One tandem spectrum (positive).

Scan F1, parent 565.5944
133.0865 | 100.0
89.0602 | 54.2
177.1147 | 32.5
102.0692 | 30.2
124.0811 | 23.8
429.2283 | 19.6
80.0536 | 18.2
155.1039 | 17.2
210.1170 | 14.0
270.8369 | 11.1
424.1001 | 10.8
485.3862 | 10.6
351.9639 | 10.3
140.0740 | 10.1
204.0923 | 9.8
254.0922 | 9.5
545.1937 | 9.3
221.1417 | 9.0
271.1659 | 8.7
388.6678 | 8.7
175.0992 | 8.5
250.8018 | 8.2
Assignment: Small ions: 133.0865 C6H13O3+, 89.0602 C4H9O2+. Possible markers: 133.0865 (polyethylene glycol unit), 89.0602 (polyethylene glycol unit). No confident formula. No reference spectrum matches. Eluted at 238 s.

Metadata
Species: Homo sapiens
Mass spectrometer: impact
Material: feces
Method: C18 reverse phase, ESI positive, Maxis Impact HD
Clinical group: healthy
Time: day 18
Extract: ethanol-water (9:1)
Title: Malawi Legume Study
Tags: Stool, metabolomics
